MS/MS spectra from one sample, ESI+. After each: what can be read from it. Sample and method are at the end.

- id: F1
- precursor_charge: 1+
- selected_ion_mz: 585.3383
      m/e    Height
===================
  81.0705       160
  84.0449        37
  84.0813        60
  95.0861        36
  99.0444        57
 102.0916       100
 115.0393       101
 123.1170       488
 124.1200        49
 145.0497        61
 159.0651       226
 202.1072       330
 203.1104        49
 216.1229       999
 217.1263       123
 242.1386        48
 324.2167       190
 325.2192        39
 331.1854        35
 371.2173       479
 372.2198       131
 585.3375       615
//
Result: Best ion formula, uncertain: C29H49N2O10+. RT 262 s.
Fragment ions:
- 585.3375 precursor
- 371.2173 C18H31N2O6+
- 324.2167 C18H30NO4+
- 242.1386 C12H20NO4+
- 216.1229 C10H18NO4+
- 202.1072 C9H16NO4+
- 159.0651 C7H11O4+
- 145.0497 C6H9O4+
- 123.1170 C9H15+
- 115.0393 C5H7O3+
- 102.0916 C5H12NO+
- 99.0444 C5H7O2+
- 84.0813 C5H10N+
- 81.0705 C6H9+

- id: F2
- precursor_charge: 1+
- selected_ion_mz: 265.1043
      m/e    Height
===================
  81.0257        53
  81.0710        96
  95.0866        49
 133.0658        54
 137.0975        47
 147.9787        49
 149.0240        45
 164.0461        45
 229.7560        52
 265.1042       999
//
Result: Best ion formula, uncertain: C12H18NaO5+. A better scan would help confirm this. RT 255 s.

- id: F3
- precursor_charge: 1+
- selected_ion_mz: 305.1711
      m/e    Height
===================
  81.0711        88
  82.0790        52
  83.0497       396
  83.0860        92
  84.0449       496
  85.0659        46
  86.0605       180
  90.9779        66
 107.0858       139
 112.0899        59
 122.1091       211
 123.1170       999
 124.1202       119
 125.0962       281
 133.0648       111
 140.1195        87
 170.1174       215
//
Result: Ranked ion formulas (unconfirmed): C13H25N2O6+, score 0.27. Fragments with one fitting formula: 125.0962 C8H13O+, 123.1170 C9H15+, 107.0858 C8H11+, 86.0605 C4H8NO+, 84.0449 C4H6NO+, 83.0860 C6H11+, 83.0497 C5H7O+. RT 253 s.

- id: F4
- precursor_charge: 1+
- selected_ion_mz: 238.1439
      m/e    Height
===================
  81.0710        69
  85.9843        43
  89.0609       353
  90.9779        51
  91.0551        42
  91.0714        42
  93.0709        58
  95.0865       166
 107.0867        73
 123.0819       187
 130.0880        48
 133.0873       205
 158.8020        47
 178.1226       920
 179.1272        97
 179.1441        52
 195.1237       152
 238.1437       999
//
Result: Best ion formula, uncertain: C13H20NO3+. This spectrum alone may not be enough to confirm it. RT 249 s.
Fragment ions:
- 238.1437 precursor
- 179.1441 C12H19O+ (CHNO2 lost)
- 178.1226 C11H16NO+ (C2H4O2 lost)
- 107.0867 C8H11+
- 95.0865 C7H11+
- 93.0709 C7H9+
- 91.0551 C7H7+
- 81.0710 C6H9+

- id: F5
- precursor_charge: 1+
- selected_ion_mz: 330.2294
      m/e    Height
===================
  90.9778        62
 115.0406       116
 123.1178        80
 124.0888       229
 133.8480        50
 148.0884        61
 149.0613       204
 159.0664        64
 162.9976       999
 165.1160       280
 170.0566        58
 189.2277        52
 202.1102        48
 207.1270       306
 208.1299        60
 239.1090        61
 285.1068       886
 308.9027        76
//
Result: Fragments with one fitting formula: 123.1178 C9H15+. RT 254 s.

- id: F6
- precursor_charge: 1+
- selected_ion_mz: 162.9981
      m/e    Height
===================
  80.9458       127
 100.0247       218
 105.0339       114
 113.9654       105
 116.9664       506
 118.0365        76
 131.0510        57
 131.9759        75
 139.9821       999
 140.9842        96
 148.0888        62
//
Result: Reads as inorganic or metal-containing ion. RT 261 s.

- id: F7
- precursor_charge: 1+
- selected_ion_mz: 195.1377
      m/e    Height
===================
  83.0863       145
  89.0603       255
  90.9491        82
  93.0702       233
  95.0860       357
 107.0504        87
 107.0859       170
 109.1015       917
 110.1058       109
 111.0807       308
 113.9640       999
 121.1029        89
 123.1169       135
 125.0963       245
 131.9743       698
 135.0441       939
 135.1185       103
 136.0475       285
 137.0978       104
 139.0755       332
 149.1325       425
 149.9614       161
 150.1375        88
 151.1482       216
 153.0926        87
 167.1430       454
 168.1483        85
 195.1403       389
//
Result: Best ion formula, uncertain: C12H19O2+. RT 254 s.
Fragment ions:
- 195.1403 precursor
- 167.1430 C11H19O+ (CO lost)
- 151.1482 C11H19+ (CO2 lost)
- 149.1325 C11H17+ (CH2O2 lost)
- 139.0755 C8H11O2+ (C4H8 lost)
- 125.0963 C8H13O+ (C4H6O lost)
- 123.1169 C9H15+ (C3H4O2 lost)
- 111.0807 C7H11O+ (C5H8O lost)
- 109.1015 C8H13+ (C4H6O2 lost)
- 107.0859 C8H11+ (C4H8O2 lost)
- 95.0860 C7H11+
- 93.0702 C7H9+
- 83.0863 C6H11+

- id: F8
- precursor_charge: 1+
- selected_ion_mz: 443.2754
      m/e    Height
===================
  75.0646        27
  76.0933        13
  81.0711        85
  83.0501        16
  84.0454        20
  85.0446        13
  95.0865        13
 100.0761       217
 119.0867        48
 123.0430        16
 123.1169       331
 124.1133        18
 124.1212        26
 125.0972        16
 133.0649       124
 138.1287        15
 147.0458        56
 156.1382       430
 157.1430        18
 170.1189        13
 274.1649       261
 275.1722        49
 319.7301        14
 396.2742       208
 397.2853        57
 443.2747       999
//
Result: Ranked ion formulas (unconfirmed): C22H39N2O7+, score 0.29. Fragments with one fitting formula: 123.1169 C9H15+, 100.0761 C5H10NO+. RT 252 s.

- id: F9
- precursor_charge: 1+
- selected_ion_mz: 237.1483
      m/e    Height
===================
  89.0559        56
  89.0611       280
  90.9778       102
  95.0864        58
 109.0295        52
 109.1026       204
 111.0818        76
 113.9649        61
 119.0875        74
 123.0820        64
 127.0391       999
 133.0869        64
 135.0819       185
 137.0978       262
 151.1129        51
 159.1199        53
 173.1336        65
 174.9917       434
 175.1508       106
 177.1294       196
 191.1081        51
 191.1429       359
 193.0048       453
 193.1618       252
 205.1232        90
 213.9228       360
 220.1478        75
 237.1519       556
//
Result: Precursor loses CH2O2 to 191.1429. Fragments with one fitting formula: 173.1336 C13H17+, 127.0391 C6H7O3+, 95.0864 C7H11+. RT 255 s.

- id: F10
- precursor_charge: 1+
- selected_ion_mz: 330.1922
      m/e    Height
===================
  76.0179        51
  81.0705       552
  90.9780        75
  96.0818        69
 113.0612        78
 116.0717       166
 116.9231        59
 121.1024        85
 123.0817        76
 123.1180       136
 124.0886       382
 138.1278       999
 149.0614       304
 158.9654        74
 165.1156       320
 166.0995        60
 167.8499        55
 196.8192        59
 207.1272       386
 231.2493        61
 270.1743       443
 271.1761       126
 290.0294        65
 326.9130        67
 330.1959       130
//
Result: Fragments with one fitting formula: 138.1278 C9H16N+, 81.0705 C6H9+. RT 260 s.

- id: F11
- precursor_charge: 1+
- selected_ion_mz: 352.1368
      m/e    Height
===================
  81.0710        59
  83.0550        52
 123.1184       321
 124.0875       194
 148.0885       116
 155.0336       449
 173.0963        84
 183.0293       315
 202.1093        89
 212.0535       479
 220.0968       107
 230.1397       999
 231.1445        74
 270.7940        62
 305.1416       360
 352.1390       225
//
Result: Ranked ion formulas (unconfirmed): C15H23NNaO7+, score 0.30. RT 246 s.

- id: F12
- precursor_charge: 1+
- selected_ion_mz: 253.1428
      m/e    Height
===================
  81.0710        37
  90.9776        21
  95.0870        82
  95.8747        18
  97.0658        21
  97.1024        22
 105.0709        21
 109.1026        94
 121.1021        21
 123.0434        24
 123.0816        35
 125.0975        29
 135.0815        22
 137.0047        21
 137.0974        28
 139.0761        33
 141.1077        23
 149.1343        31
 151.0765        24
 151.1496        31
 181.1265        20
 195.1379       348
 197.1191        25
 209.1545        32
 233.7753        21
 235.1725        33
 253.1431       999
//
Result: Ion formula C14H21O4+; adduct and structure open. A better scan would help confirm this. RT 261 s.
Fragment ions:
- 253.1431 precursor
- 209.1545 C13H21O2+ (CO2 lost)
- 195.1379 C12H19O2+ (C2H2O2 lost)
- 151.0765 C9H11O2+
- 139.0761 C8H11O2+
- 137.0974 C9H13O+
- 135.0815 C9H11O+
- 123.0816 C8H11O+
- 123.0434 C7H7O2+
- 121.1021 C9H13+
- 105.0709 C8H9+
- 97.0658 C6H9O+
- 81.0710 C6H9+

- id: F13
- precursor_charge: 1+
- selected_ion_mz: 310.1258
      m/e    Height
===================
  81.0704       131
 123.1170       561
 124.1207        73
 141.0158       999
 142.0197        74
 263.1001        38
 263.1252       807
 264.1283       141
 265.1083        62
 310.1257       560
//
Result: Best ion formula, uncertain: C13H21NNaO6+. RT 254 s.
Fragment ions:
- 310.1257 precursor
- 141.0158 C4H6NaO4+
- 123.1170 C9H15+
- 81.0704 C6H9+

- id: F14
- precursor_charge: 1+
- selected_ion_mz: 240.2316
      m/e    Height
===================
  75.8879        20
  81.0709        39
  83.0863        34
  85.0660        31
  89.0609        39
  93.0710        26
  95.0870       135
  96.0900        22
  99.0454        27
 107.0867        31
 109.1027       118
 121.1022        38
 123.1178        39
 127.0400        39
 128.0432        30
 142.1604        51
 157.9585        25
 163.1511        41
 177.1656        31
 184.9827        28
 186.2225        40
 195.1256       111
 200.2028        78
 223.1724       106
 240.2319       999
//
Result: Ion formula C15H30NO+; adduct and structure open. A better scan would help confirm this. RT 258 s.

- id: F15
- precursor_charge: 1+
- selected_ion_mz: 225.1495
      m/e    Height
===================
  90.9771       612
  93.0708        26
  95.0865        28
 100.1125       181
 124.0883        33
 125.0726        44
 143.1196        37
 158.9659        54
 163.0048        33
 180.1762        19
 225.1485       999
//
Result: Best ion formula, uncertain: C13H21O3+. This spectrum alone may not be enough to confirm it. RT 252 s.

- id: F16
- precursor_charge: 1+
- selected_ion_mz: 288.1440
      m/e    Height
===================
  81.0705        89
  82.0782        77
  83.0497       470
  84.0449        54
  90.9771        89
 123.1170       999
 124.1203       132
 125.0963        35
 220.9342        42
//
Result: Best ion formula, uncertain: C13H22NO6+. RT 254 s.
Fragment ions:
- 123.1170 C9H15+
- 84.0449 C4H6NO+
- 83.0497 C5H7O+
- 81.0705 C6H9+

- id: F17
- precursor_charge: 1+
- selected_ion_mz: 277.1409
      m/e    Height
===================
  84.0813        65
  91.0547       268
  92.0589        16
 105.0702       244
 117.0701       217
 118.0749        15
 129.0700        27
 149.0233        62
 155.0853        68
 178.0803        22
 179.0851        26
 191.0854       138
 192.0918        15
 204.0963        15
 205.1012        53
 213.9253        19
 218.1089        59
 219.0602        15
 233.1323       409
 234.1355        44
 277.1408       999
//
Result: Fragments with one fitting formula: 105.0702 C8H9+, 91.0547 C7H7+, 84.0813 C5H10N+. RT 254 s.

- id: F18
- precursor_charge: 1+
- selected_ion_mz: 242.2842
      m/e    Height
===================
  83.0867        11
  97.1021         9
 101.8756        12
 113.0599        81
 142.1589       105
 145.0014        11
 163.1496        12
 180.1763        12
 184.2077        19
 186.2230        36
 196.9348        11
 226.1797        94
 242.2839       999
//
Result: Tetrabutylammonium, CCCC[N+](CCCC)(CCCC)CCCC; C16H36N, [M]+. No standard was run. RT 248 s.

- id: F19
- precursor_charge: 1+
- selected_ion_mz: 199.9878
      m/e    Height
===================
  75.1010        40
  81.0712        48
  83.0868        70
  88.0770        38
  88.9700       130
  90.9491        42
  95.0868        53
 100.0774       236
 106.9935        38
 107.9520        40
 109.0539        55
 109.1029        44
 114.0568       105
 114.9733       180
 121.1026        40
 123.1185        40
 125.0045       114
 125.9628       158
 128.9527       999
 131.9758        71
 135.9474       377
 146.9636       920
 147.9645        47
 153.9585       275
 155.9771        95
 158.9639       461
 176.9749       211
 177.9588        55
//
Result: Reads as inorganic or metal-containing ion. RT 261 s.

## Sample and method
Source: Homo sapiens
Acquired on: Q Exactive
Preparation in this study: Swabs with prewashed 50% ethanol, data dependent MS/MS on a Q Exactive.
Material: skin or object surface swab
Extract: 50% ethanol swab
Dataset: MS Group 4 Person 4.1 through 4.4
